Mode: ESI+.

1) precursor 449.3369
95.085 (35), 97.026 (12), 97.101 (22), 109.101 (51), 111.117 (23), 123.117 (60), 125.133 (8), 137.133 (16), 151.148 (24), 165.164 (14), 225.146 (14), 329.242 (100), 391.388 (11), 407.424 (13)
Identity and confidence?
Ion formula probably C26H45N2O4+. Eluted at 46.2 min.
Peak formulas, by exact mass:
- 95.085 C7H11+
- 97.101 C7H13+
- 109.101 C8H13+
- 111.117 C8H15+
- 123.117 C9H15+
- 125.133 C9H17+
- 137.133 C10H17+
- 151.148 C11H19+
- 165.164 C12H21+
- 329.242 C17H33N2O4+

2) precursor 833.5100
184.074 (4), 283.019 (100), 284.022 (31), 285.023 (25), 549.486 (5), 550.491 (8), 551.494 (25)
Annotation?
Ion formula probably C41H79NaO13P+. Eluted at 46.2 min.
Peak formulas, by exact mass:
- 283.019 C6H13NaO9P+

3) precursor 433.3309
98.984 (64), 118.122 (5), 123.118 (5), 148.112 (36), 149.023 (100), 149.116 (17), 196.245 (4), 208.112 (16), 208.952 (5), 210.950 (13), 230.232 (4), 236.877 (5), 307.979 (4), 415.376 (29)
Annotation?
Ion formula probably C27H45O4+. Much of the strong signal is not assigned to this ion. Eluted at 46.5 min.

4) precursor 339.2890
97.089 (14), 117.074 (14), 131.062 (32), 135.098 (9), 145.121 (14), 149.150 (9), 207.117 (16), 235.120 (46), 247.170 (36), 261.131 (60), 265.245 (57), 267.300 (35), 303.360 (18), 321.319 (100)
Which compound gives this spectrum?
Ion formula C21H39O3+; adduct and structure open. This scan alone may not settle the call. Much of the strong signal is not assigned to this ion. Eluted at 46.5 min.

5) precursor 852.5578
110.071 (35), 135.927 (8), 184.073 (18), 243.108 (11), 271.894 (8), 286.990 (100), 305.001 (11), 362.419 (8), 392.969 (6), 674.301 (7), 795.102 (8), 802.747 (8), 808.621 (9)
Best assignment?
Ion formula probably C43H83NO13P+. This ion alone may not settle the call. Eluted at 46.6 min.

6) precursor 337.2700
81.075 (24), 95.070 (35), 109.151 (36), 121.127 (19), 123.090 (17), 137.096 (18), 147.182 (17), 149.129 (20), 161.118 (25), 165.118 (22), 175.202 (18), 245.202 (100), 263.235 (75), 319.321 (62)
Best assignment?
Fragments with one fitting formula: 161.118 C8H17O3+. No formula scored well. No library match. Eluted at 47.0 min.

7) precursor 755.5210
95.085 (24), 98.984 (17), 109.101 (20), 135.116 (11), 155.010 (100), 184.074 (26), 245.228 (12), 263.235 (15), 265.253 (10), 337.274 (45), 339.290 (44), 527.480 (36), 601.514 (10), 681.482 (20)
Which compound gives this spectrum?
Ion formula probably C42H76O9P+. Eluted at 47.1 min.
Peak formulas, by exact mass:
- 95.085 C7H11+
- 98.984 H4O4P+
- 109.101 C8H13+
- 135.116 C10H15+
- 155.010 C3H8O5P+
- 184.074 C9H12O4+•
- 263.235 C18H31O+
- 265.253 C18H33O+
- 337.274 C21H37O3+
- 339.290 C21H39O3+
- 527.480 C36H63O2+
- 681.482 C39H70O7P+ loss of C3H6O2

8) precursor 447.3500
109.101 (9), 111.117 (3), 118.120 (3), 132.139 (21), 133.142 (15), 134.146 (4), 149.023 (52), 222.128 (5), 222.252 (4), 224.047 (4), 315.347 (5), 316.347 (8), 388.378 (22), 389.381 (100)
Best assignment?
Fragments with one fitting formula: 132.139 C7H18NO+, 109.101 C8H13+. No formula scored well. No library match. Eluted at 47.1 min.

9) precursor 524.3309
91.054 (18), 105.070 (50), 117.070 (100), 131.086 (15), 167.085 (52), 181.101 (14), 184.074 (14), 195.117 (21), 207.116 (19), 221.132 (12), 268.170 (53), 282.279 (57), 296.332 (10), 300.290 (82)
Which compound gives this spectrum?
Fragments with one fitting formula: 131.086 C10H11+, 117.070 C9H9+, 105.070 C8H9+, 91.054 C7H7+. Often a marker: 91.054 (benzyl or tropylium); isomers are possible. Tentative formulas, best first: C25H51NO8P+ (91% of fragment height). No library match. Eluted at 47.3 min.

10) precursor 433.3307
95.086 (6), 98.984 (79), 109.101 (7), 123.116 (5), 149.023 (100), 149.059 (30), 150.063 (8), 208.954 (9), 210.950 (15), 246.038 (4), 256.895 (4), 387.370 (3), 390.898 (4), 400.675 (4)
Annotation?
Ion formula probably C27H45O4+. Eluted at 47.5 min.
Peak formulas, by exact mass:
- 95.086 C7H11+
- 109.101 C8H13+
- 123.116 C9H15+
- 149.023 C8H5O3+
- 149.059 C9H9O2+
Candidates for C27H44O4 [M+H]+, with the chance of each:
- 2-O-decyl 1-O-nonyl benzene-1,2-dicarboxylate, CCCCCCCCCCOC(=O)c1ccccc1C(=O)OCCCCCCCCC (0.16)
- something else (0.84)

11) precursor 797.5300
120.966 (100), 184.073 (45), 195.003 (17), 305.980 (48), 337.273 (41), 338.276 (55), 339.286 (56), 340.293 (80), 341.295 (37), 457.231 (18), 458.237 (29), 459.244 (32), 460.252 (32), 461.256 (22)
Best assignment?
No formula scored well. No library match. Eluted at 47.6 min.

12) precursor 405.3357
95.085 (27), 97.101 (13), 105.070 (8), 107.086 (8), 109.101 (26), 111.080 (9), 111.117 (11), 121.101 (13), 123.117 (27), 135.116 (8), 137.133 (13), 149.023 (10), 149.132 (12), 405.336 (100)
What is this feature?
Ion formula probably C26H45O3+. Eluted at 47.7 min.
Peak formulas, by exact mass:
- 95.085 C7H11+
- 97.101 C7H13+
- 105.070 C8H9+
- 107.086 C8H11+
- 109.101 C8H13+
- 111.080 C7H11O+
- 111.117 C8H15+
- 121.101 C9H13+
- 123.117 C9H15+
- 135.116 C10H15+
- 137.133 C10H17+
- 149.132 C11H17+
- 405.336 precursor

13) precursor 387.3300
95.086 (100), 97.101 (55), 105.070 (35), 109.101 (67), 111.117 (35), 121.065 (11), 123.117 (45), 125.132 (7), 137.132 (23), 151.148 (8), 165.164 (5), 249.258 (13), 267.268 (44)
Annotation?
Fragments with one fitting formula: 151.148 C11H19+, 137.132 C10H17+, 125.132 C9H17+, 123.117 C9H15+, 111.117 C8H15+, 109.101 C8H13+, 105.070 C8H9+, 97.101 C7H13+, 95.086 C7H11+. Tentative formulas, best first: C23H47O2S+ (100% of fragment height). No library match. Eluted at 47.7 min.

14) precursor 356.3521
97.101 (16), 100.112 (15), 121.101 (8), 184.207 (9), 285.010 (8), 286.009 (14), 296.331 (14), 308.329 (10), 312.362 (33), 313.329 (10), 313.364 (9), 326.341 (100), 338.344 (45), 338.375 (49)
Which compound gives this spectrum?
Ion formula C22H46NO2+; adduct and structure open. This scan alone may not settle the call. Eluted at 47.8 min.
Peak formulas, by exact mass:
- 97.101 C7H13+
- 121.101 C9H13+
- 296.331 C20H42N+ loss of C2H4O2
- 312.362 C21H46N+ loss of CO2
- 326.341 C21H44NO+ loss of CH2O

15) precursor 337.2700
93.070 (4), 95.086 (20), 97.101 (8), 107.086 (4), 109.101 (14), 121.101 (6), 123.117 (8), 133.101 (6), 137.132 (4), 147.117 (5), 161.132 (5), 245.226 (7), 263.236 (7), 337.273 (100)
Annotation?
Fragments with one fitting formula: 137.132 C10H17+, 133.101 C10H13+, 123.117 C9H15+, 121.101 C9H13+, 109.101 C8H13+, 107.086 C8H11+, 97.101 C7H13+, 95.086 C7H11+, 93.070 C7H9+. No formula scored well. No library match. Eluted at 48.0 min.

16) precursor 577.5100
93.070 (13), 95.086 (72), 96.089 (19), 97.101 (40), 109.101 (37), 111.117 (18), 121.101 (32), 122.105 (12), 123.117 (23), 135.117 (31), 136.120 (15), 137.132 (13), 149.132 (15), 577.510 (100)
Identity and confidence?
Fragments with one fitting formula: 149.132 C11H17+, 137.132 C10H17+, 135.117 C10H15+, 123.117 C9H15+, 121.101 C9H13+, 111.117 C8H15+, 109.101 C8H13+, 97.101 C7H13+, 95.086 C7H11+, 93.070 C7H9+. Tentative formulas, best first: C37H70O2P+ (71% of fragment height). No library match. Eluted at 48.0 min.

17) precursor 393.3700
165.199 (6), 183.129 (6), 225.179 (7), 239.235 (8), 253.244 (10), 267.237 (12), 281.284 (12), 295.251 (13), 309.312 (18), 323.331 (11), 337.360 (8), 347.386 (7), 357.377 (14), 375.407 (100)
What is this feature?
Ion formula probably C26H49O2+. This scan alone may not settle the call. Much of the strong signal is not assigned to this ion. Eluted at 48.0 min.

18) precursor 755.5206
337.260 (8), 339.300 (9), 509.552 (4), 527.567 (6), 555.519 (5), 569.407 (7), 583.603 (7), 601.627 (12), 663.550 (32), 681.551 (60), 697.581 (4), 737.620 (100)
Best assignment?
Ion formula probably C42H76O9P+. This scan alone may not settle the call. Much of the strong signal is not assigned to this ion. Eluted at 48.1 min.

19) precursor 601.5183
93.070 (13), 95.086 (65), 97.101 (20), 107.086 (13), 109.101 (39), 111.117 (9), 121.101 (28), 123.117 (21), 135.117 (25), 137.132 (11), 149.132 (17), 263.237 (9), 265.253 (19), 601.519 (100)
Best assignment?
Likely formula C39H70O5 ([M+H-H2O]+, ion C39H69O4+). Eluted at 48.2 min.
Peak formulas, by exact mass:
- 93.070 C7H9+
- 95.086 C7H11+
- 97.101 C7H13+
- 107.086 C8H11+
- 109.101 C8H13+
- 111.117 C8H15+
- 121.101 C9H13+
- 123.117 C9H15+
- 135.117 C10H15+
- 137.132 C10H17+
- 149.132 C11H17+
- 263.237 C18H31O+
- 265.253 C18H33O+
- 601.519 precursor

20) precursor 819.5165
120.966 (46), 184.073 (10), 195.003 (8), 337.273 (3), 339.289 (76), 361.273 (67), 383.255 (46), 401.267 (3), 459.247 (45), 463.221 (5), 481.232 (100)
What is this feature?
Likely formula C44H77O10P ([M+Na]+, ion C44H77NaO10P+). Eluted at 48.2 min.
Peak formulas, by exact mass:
- 184.073 C9H12O4+•
- 195.003 C3H9NaO6P+
- 339.289 C21H39O3+
- 459.247 C21H41NaO7P+
- 463.221 C23H37NaO6P+
- 481.232 C23H39NaO7P+

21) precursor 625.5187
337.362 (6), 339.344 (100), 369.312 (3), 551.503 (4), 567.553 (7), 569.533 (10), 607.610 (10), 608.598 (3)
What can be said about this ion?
Ion formula C41H69O4+; adduct and structure open. This scan alone may not settle the call. Much of the strong signal is not assigned to this ion. Eluted at 48.3 min.

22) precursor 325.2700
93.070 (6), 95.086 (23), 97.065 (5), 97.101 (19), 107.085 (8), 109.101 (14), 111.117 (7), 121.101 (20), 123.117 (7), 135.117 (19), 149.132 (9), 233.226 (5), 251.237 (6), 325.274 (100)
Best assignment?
Fragments with one fitting formula: 123.117 C9H15+, 121.101 C9H13+, 111.117 C8H15+, 109.101 C8H13+, 107.085 C8H11+, 97.101 C7H13+, 95.086 C7H11+, 93.070 C7H9+. No formula scored well. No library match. Eluted at 48.3 min.

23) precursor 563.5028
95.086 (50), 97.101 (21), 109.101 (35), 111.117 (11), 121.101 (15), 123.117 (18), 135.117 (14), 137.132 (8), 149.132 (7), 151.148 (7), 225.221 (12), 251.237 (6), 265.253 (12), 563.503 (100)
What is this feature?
Likely formula C36H68O5 ([M+H-H2O]+, ion C36H67O4+). Class: Glycerolipids. Eluted at 48.5 min.
Peak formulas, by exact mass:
- 95.086 C7H11+
- 97.101 C7H13+
- 109.101 C8H13+
- 111.117 C8H15+
- 121.101 C9H13+
- 123.117 C9H15+
- 135.117 C10H15+
- 137.132 C10H17+
- 149.132 C11H17+
- 151.148 C11H19+
- 225.221 C15H29O+
- 251.237 C17H31O+
- 265.253 C18H33O+
- 563.503 precursor

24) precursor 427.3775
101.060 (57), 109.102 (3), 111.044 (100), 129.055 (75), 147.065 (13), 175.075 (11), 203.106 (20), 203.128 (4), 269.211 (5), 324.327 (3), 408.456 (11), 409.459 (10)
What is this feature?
Likely formula C26H50O4 ([M+H]+, ion C26H51O4+). Class: Fatty Acyls. Eluted at 48.6 min.
Peak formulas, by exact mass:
- 101.060 C5H9O2+
- 111.044 C6H7O2+
- 129.055 C6H9O3+
- 147.065 C6H11O4+
- 203.128 C10H19O4+
- 269.211 C16H29O3+
Candidates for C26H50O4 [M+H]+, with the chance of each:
- bis(8-methylnonyl) hexanedioate, CC(C)CCCCCCCOC(=O)CCCCC(=O)OCCCCCCCC(C)C (0.21)
- didecyl hexanedioate, CCCCCCCCCCOC(=O)CCCCC(=O)OCCCCCCCCCC (0.08)
- bis(5-methyl-2-propan-2-ylhexyl) hexanedioate, CC(C)CCC(COC(=O)CCCCC(=O)OCC(CCC(C)C)C(C)C)C(C)C (0.03)
- something else (0.68)

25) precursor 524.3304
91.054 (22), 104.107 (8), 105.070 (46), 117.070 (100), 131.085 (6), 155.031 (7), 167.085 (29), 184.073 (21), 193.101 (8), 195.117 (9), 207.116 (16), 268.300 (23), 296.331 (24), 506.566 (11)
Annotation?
Ion formula probably C39H42N+. Eluted at 48.7 min.
Peak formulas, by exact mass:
- 91.054 C7H7+
- 105.070 C8H9+
- 117.070 C9H9+
- 131.085 C10H11+
- 167.085 C13H11+
- 193.101 C15H13+
- 195.117 C15H15+
- 207.116 C16H15+

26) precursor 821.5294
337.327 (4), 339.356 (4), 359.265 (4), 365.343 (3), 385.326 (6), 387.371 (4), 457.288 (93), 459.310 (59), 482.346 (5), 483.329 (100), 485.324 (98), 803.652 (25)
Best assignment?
Ion formula probably C44H79NaO10P+. This ion alone may not settle the call. Eluted at 48.7 min.

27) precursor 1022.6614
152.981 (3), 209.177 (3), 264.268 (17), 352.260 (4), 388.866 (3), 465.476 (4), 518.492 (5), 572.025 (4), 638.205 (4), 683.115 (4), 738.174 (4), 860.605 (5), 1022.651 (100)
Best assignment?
Ion formula probably C52H96NO18+. Eluted at 48.7 min.
Peak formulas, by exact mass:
- 264.268 C18H34N+
- 352.260 C21H36O4+•
- 518.492 C34H64NO2+
- 1022.651 precursor
Candidates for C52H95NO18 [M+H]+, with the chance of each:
- CCCCCCC=CCCCCCCCC(=O)NC(COC1OC(CO)C(OC2OC(CO)C(OC3OC(CO)C(O)C(O)C3O)C(O)C2O)C(O)C1O)C(O)C=CCCCCCCCCCCCCC (0.11)
- CCCCCCCCCCCCCCCCCC=CCCC=CC(O)C(COC1OC(CO)C(OC2OC(CO)C(OC3OC(CO)C(O)C(O)C3O)C(O)C2O)C(O)C1O)NC(=O)CCCCCCC (0.06)
- CCCCCCCCCCCCCCCCCCCCC=CCCC=CC(O)C(COC1OC(CO)C(OC2OC(CO)C(OC3OC(CO)C(O)C(O)C3O)C(O)C2O)C(O)C1O)NC(=O)CCCC (0.05)
- CCCCCCCCCCCCCCCCCCCCCCC=CCCC=CC(O)C(COC1OC(CO)C(OC2OC(CO)C(OC3OC(CO)C(O)C(O)C3O)C(O)C2O)C(O)C1O)NC(=O)CC (0.05)
- CCCCCCCCCCCCCCCCCCCC=CCCC=CC(O)C(COC1OC(CO)C(OC2OC(CO)C(OC3OC(CO)C(O)C(O)C3O)C(O)C2O)C(O)C1O)NC(=O)CCCCC (0.04)
- something else (0.69)

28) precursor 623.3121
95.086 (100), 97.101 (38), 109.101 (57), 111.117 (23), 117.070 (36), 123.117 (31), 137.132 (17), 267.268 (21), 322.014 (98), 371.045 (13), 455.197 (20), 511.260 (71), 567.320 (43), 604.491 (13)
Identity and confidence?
Fragments with one fitting formula: 137.132 C10H17+, 123.117 C9H15+, 117.070 C9H9+, 111.117 C8H15+, 109.101 C8H13+, 97.101 C7H13+, 95.086 C7H11+. No formula scored well. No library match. Eluted at 48.9 min.

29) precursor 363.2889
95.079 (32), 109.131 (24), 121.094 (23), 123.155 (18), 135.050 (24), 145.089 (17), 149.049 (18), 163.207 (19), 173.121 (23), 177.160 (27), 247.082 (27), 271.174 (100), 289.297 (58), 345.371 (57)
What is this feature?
Ion formula C23H39O3+; adduct and structure open. This scan alone may not settle the call. Much of the strong signal is not assigned to this ion. Eluted at 48.9 min.

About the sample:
Organism: Homo sapiens
MS platform: LTQ Orbitrap Velos
Preparation in this study: MPLEx chloroform/methanol extraction of cells; lipid (organic) phase dried and analysed by reversed-phase LC-MS/MS on LTQ Orbitrap Velos, positive mode, HSS T3 column.
Study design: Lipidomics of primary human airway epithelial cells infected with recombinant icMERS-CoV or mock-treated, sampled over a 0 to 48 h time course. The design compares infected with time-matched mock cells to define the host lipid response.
Extract: MPLEx chloroform/methanol, lipid phase
Method: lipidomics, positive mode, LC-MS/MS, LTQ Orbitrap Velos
Time: 12 h
Material: primary human airway epithelial cells
Treatment: icMERS-CoV infection
Data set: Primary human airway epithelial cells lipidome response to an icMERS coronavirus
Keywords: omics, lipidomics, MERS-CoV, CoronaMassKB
